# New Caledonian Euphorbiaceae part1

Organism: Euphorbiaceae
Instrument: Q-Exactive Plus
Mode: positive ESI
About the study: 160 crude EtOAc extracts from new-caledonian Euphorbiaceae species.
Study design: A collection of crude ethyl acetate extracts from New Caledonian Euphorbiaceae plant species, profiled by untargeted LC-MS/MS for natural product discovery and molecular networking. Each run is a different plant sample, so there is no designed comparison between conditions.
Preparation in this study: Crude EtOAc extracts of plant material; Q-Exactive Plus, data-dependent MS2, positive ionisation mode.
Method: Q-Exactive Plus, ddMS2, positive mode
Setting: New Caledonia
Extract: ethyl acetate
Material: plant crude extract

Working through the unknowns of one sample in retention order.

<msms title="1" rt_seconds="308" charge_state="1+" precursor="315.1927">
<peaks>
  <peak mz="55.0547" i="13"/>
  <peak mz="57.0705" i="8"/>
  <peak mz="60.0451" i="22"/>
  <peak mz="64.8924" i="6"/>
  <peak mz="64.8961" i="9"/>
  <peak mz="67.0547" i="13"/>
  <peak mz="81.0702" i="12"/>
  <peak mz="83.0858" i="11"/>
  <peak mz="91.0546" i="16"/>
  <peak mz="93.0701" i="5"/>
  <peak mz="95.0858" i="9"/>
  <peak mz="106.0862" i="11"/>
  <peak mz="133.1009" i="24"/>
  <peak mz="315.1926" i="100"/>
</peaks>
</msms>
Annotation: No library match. No formula scored well. By mass alone: 133.1009 C10H13+, 106.0862 C4H12NO2+, 95.0858 C7H11+, 93.0701 C7H9+, 91.0546 C7H7+, 83.0858 C6H11+, 81.0702 C6H9+, 67.0547 C5H7+, 57.0705 C4H9+, 55.0547 C4H7+.

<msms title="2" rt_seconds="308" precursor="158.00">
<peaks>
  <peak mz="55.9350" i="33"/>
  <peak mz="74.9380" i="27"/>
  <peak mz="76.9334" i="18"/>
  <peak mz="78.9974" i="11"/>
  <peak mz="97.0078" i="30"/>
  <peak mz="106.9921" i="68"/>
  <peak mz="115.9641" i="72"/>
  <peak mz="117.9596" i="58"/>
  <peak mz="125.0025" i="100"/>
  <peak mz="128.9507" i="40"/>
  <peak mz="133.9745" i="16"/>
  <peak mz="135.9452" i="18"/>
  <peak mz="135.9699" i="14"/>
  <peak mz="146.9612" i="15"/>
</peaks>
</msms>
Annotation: Reads as inorganic or metal-containing ion. This scan alone may not settle the call.

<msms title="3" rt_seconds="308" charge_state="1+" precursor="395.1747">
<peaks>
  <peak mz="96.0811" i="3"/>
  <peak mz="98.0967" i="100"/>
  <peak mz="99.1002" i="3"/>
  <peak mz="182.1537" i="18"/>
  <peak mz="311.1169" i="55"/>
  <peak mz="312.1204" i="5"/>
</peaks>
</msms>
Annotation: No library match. No formula scored well. By mass alone: 98.0967 C6H12N+.

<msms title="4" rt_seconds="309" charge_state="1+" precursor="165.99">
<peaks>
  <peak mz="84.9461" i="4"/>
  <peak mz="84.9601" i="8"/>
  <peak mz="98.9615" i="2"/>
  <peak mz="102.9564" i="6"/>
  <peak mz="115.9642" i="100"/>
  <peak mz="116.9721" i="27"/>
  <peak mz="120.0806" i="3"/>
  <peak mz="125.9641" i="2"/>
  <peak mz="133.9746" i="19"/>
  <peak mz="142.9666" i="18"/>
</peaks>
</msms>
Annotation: Reads as inorganic or metal-containing ion.

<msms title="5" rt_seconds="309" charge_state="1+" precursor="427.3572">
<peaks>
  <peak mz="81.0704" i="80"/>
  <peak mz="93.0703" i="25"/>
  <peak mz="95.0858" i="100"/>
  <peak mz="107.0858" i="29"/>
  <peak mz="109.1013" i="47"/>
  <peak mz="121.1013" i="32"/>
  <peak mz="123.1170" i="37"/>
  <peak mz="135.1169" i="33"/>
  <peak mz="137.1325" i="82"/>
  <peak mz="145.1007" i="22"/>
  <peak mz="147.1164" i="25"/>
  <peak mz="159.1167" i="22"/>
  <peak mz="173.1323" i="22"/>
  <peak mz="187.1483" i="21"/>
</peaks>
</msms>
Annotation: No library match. No formula scored well. By mass alone: 173.1323 C13H17+, 159.1167 C12H15+, 137.1325 C10H17+, 135.1169 C10H15+, 123.1170 C9H15+, 109.1013 C8H13+, 107.0858 C8H11+, 95.0858 C7H11+, 93.0703 C7H9+, 81.0704 C6H9+.

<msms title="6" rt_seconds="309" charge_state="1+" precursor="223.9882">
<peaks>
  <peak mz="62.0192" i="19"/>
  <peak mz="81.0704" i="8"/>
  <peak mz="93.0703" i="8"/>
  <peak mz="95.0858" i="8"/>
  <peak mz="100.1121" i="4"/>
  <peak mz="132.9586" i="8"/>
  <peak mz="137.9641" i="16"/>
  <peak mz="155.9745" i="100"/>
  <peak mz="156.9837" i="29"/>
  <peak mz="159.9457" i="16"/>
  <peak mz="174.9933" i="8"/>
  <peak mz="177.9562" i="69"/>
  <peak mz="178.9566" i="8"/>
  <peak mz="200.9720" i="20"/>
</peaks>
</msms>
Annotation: Reads as inorganic or metal-containing ion.

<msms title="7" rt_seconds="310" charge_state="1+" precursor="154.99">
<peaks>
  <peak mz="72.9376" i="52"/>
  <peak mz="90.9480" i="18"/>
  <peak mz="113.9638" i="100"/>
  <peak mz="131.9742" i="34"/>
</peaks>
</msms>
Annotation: Reads as inorganic or metal-containing ion.

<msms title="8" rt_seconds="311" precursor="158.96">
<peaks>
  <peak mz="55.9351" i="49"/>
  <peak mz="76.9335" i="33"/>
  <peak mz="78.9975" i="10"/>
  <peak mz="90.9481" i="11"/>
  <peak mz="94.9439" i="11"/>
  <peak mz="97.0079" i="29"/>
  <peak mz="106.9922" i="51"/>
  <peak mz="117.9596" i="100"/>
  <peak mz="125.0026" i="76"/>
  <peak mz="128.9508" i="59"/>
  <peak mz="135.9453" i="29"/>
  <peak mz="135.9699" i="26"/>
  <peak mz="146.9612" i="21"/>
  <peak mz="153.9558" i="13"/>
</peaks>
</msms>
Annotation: Probably not a sample metabolite as such: calcium adduct ion, CaC4H2NO2Na+.

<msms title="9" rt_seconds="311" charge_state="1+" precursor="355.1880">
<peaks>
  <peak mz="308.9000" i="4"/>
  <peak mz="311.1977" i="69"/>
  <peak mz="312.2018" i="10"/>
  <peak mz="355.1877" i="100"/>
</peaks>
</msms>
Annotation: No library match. No formula scored well.

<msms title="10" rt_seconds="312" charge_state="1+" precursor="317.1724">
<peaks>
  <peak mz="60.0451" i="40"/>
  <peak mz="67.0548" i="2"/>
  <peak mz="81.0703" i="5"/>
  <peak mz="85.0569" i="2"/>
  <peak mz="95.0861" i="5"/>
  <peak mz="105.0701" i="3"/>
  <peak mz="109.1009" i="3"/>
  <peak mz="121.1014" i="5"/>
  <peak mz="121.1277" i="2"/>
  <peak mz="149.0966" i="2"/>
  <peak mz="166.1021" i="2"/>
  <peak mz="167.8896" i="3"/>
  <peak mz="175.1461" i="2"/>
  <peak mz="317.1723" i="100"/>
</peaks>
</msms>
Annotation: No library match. No formula scored well. By mass alone: 149.0966 C10H13O+, 109.1009 C8H13+, 105.0701 C8H9+, 95.0861 C7H11+, 81.0703 C6H9+, 67.0548 C5H7+.

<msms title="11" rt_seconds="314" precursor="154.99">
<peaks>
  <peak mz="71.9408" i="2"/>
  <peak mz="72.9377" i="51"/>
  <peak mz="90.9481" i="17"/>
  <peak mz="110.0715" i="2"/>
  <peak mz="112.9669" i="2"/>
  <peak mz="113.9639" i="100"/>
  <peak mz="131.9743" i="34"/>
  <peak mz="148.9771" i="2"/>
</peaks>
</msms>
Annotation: Reads as inorganic or metal-containing ion.

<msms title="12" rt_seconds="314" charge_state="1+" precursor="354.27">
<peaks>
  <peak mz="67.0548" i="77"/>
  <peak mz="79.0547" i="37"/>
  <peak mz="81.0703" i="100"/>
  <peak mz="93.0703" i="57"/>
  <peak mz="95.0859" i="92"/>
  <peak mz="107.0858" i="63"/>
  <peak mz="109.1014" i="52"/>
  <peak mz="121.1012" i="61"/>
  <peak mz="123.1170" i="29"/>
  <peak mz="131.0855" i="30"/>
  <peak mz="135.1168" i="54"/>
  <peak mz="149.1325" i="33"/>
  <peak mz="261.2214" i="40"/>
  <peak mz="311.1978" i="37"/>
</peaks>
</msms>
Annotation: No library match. No formula scored well. By mass alone: 149.1325 C11H17+, 135.1168 C10H15+, 131.0855 C10H11+, 123.1170 C9H15+, 109.1014 C8H13+, 107.0858 C8H11+, 95.0859 C7H11+, 93.0703 C7H9+, 81.0703 C6H9+, 79.0547 C6H7+, 67.0548 C5H7+.

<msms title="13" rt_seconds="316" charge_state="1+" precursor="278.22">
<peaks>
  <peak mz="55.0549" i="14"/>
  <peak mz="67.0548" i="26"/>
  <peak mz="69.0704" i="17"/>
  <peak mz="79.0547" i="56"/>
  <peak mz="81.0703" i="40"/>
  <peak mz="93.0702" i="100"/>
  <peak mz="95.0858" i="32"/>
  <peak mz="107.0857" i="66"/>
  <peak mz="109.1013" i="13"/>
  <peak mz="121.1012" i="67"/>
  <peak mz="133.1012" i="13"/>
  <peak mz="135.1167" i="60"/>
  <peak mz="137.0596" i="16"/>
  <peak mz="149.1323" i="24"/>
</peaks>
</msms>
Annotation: Best ion formula, uncertain: C18H29O2+. Likely class: Fatty Acyls. What was isolated is the M+1 isotope of that ion.

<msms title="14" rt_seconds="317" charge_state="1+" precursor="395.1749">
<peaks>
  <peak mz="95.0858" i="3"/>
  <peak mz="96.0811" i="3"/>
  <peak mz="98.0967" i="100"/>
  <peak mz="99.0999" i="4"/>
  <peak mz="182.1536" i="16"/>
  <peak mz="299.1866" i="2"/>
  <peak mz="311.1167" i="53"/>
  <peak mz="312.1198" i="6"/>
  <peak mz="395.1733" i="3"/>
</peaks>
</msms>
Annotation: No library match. No formula scored well. By mass alone: 98.0967 C6H12N+.

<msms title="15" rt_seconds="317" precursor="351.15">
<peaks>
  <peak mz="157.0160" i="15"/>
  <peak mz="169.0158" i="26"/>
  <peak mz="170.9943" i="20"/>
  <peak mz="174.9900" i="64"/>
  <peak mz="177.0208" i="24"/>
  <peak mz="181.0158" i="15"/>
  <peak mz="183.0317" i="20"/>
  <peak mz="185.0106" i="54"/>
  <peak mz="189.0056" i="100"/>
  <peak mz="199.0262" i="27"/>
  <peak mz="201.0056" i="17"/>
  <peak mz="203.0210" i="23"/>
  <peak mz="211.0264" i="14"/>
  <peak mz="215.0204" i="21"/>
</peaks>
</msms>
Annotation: Probably not a sample metabolite as such: nickel adduct ion, NiC15H33O3S+.

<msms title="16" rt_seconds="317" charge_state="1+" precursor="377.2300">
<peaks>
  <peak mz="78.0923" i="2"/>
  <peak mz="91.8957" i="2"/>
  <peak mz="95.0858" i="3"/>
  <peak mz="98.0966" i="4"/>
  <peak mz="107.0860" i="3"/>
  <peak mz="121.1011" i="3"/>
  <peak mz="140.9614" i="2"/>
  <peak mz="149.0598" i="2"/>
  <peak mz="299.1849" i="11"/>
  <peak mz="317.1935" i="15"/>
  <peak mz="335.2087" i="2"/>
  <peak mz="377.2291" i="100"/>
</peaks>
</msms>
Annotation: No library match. No formula scored well. By mass alone: 107.0860 C8H11+, 98.0966 C6H12N+, 95.0858 C7H11+.

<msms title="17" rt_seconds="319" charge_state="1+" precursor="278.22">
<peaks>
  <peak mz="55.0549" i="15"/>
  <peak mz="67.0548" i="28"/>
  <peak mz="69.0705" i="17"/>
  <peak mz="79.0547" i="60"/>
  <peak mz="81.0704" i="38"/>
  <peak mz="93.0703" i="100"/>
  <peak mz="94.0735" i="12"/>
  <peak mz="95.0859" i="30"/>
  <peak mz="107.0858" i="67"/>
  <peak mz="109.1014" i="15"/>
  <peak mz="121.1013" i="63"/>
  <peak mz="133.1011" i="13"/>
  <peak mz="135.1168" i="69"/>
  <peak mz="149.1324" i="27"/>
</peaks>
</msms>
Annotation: Composition C18H29O2+; not identified further. Likely class: Fatty Acyls. What was isolated is the M+1 isotope of that ion.

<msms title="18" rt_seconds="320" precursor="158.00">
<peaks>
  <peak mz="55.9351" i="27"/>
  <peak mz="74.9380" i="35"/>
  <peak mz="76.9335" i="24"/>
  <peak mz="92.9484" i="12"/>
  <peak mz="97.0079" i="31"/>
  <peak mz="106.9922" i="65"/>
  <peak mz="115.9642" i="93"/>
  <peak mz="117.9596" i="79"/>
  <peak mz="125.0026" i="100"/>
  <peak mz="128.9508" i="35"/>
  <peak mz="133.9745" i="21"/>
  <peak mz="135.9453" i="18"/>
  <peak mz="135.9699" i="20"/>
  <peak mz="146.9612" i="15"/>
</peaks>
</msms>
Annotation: Reads as inorganic or metal-containing ion. This scan alone may not settle the call.

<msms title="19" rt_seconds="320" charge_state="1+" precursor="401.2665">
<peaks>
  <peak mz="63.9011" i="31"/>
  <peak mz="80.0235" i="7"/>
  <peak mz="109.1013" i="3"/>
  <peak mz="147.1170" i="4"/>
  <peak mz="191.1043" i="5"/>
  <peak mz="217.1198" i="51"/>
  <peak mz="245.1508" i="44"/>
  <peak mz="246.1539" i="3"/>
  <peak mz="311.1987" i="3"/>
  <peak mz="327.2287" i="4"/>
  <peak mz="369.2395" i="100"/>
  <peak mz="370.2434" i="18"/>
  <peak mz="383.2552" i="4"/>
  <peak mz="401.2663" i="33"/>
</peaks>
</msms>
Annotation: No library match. No formula scored well.

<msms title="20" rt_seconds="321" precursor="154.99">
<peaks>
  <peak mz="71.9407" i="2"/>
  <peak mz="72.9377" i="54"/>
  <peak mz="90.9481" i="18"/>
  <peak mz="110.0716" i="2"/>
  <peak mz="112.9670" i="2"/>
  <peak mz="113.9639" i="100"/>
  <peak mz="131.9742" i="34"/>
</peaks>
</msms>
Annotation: Reads as inorganic or metal-containing ion.

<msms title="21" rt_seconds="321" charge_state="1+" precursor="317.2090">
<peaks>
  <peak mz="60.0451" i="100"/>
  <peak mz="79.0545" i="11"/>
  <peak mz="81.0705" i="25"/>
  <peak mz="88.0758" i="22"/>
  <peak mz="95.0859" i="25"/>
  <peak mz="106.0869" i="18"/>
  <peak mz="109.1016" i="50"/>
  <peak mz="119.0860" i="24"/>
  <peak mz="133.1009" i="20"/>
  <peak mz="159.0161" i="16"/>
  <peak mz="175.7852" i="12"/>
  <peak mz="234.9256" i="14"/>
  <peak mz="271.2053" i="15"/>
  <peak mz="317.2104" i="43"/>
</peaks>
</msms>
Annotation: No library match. No formula scored well. By mass alone: 133.1009 C10H13+, 119.0860 C9H11+, 109.1016 C8H13+, 106.0869 C4H12NO2+, 95.0859 C7H11+, 88.0758 C4H10NO+, 81.0705 C6H9+, 79.0545 C6H7+.

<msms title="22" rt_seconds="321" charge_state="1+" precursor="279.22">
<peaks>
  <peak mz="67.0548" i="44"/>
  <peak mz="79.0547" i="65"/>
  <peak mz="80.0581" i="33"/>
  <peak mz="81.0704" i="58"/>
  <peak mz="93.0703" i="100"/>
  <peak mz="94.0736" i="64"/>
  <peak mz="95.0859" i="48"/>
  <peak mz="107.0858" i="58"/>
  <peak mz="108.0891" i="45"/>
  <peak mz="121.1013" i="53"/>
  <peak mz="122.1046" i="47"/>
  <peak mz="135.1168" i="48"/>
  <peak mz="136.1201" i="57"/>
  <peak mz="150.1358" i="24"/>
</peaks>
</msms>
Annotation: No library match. No formula scored well. By mass alone: 79.0547 C6H7+, 67.0548 C5H7+.

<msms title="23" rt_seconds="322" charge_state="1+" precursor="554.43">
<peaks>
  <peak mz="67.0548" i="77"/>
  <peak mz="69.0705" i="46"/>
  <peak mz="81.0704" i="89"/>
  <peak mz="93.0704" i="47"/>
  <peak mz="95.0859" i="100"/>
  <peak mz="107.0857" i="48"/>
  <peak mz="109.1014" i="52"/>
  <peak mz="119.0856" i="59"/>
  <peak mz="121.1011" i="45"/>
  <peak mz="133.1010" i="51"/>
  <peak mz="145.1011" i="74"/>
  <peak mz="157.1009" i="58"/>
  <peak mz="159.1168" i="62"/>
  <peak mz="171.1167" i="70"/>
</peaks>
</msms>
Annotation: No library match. No formula scored well. By mass alone: 171.1167 C13H15+, 159.1168 C12H15+, 157.1009 C12H13+, 145.1011 C11H13+, 133.1010 C10H13+, 119.0856 C9H11+, 109.1014 C8H13+, 107.0857 C8H11+, 95.0859 C7H11+, 93.0704 C7H9+, 81.0704 C6H9+, 69.0705 C5H9+, 67.0548 C5H7+.

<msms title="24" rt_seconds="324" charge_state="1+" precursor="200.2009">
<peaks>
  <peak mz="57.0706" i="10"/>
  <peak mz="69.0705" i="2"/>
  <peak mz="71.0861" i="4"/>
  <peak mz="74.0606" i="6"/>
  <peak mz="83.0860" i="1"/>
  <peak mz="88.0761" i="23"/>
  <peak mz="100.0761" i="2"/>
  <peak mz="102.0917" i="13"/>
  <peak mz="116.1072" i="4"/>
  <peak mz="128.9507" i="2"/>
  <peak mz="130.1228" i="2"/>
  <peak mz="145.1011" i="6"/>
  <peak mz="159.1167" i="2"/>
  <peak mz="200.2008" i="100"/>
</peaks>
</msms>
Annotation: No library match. No formula scored well. By mass alone: 130.1228 C7H16NO+, 116.1072 C6H14NO+, 102.0917 C5H12NO+, 100.0761 C5H10NO+, 88.0761 C4H10NO+, 83.0860 C6H11+, 74.0606 C3H8NO+, 71.0861 C5H11+, 69.0705 C5H9+.

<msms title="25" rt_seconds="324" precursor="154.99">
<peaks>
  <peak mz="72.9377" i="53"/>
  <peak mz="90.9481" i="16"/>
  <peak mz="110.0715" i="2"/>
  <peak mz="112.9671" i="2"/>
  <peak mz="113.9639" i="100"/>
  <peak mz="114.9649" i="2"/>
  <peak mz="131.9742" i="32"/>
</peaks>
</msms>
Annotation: Reads as inorganic or metal-containing ion.

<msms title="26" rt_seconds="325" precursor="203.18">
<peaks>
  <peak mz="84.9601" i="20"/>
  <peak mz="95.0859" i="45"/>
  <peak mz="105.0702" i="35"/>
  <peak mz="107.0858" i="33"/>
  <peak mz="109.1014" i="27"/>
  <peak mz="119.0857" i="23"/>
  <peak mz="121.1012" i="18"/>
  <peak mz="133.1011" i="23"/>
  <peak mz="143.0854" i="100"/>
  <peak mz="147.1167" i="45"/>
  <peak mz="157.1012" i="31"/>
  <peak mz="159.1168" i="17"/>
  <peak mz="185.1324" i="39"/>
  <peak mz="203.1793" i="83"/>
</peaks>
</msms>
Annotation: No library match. No formula scored well. By mass alone: 159.1168 C12H15+, 147.1167 C11H15+, 133.1011 C10H13+, 119.0857 C9H11+, 109.1014 C8H13+, 107.0858 C8H11+, 105.0702 C8H9+, 95.0859 C7H11+.

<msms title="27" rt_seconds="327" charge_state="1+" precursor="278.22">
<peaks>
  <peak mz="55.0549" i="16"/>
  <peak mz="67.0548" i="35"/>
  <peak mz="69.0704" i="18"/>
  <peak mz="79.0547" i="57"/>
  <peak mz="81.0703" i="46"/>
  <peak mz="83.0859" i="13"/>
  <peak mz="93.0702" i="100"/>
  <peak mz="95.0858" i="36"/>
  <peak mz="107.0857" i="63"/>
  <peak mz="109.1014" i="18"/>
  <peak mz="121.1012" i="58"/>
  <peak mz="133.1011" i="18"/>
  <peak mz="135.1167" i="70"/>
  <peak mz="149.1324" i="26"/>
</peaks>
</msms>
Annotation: Best ion formula, uncertain: C18H29O2+. What was isolated is the M+1 isotope of that ion.

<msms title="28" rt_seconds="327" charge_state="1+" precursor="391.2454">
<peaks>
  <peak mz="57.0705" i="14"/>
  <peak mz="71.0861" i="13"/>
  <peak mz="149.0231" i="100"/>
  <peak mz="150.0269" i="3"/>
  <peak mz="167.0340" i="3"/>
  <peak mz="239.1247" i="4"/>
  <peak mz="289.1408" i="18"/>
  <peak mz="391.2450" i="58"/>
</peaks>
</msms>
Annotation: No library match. No formula scored well. By mass alone: 149.0231 C8H5O3+, 71.0861 C5H11+, 57.0705 C4H9+.

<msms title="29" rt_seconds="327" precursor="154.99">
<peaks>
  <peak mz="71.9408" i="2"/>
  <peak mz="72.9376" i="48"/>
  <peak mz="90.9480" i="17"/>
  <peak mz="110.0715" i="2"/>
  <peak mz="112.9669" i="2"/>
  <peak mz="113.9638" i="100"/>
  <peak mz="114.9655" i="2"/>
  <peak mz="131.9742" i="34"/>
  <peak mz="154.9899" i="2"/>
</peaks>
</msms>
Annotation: Reads as inorganic or metal-containing ion.
